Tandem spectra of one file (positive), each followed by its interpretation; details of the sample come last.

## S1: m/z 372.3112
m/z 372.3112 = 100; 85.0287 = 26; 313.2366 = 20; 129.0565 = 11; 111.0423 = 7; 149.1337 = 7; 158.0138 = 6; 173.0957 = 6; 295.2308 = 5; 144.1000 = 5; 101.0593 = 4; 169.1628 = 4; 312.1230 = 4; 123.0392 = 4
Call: Ion formula probably C21H42NO4+. Retention 8.0 min.

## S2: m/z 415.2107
m/z 119.0861 = 100 = C9H11+; 135.0836 = 18; 329.1804 = 9; 123.0466 = 8; 243.1276 = 8; 251.1757 = 8; 154.1227 = 7; 372.1710 = 7; 281.0352 = 7; 413.3525 = 6; 368.1755 = 6; 379.0425 = 6; 413.2400 = 6; 199.1116 = 6 = C14H15O+
Call: Ion formula probably C24H31O6+. This scan alone may not settle the call. (p = 0.87). Retention 8.1 min.

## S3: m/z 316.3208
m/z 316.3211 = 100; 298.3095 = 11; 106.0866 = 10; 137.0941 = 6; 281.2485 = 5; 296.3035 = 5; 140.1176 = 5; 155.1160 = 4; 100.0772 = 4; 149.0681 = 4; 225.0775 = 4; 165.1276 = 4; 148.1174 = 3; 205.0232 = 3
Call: Ion formula probably C19H42NO2+. Retention 8.0 min.

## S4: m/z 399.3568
m/z 296.2961 = 100 = C19H38NO+; 297.2964 = 21; 399.3592 = 12 = C23H47N2O3+ precursor; 298.3005 = 5; 397.3222 = 5; 379.3141 = 4; 339.1628 = 4; 155.0489 = 3; 204.0133 = 3; 217.9880 = 2; 99.1175 = 2; 85.0319 = 2; 339.2577 = 2; 254.0293 = 2
Call: Likely formula C23H46N2O3 ([M+H]+, ion C23H47N2O3+). This scan alone may not settle the call. (p = 0.83). Retention 8.3 min.
Possible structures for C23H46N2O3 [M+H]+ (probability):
pendecamaine, CCCCCCCCCCCCCCCC(=O)NCCC[N+](C)(C)CC(=O)[O-], p=0.38
none of these, p=0.62

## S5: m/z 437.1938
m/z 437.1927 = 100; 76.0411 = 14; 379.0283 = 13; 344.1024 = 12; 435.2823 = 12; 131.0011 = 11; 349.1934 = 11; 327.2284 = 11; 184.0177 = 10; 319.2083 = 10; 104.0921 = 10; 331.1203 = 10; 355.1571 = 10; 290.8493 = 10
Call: Ion formula probably C24H30NaO6+. Retention 8.1 min.

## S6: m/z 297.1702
m/z 167.0340 = 100 = C8H7O4+; 125.0233 = 53 = C6H5O3+; 169.0514 = 16; 279.2316 = 14; 223.0994 = 12; 263.1335 = 10; 107.0842 = 9; 271.1524 = 9; 149.1342 = 9 = C11H17+; 215.0250 = 9; 255.1227 = 9 = C13H19O5+ (C3H6 lost); 179.0374 = 8; 197.0174 = 8; 288.0130 = 8
Call: Ion formula probably C16H25O5+. (p = 0.83). Retention 7.7 min.
Possible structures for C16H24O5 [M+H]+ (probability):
3,4-di(butan-2-yloxy)-5-methoxybenzoic acid, CCC(C)Oc1cc(C(=O)O)cc(OC)c1OC(C)CC, p=0.12
3,5-di(butan-2-yloxy)-4-methoxybenzoic acid, CCC(C)Oc1cc(C(=O)O)cc(OC(C)CC)c1OC, p=0.07
none of these, p=0.81

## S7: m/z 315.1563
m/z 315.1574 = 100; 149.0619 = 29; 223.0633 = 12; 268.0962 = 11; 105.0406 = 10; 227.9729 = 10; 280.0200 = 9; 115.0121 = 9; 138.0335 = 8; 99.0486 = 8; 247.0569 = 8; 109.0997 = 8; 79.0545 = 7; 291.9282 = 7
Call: Ion formula probably C17H24NaO4+. Another ion of the same compound would help confirm this. Retention 7.8 min.

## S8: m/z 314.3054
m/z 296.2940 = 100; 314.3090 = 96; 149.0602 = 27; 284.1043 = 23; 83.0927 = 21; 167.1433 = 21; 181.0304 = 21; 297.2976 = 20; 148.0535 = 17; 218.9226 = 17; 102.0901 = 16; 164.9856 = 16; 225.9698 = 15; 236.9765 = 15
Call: Ion formula probably C19H40NO2+. Some main peaks are unassigned, so the spectrum may be mixed. Retention 8.2 min.

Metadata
Sample origin: Mus musculus
Acquired on: maXis 4G
Study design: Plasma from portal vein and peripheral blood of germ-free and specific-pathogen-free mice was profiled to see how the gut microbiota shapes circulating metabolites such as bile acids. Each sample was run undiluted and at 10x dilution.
Dose: undiluted
Material: peripheral blood plasma
Extract: methanol
Setting: germ-free
Data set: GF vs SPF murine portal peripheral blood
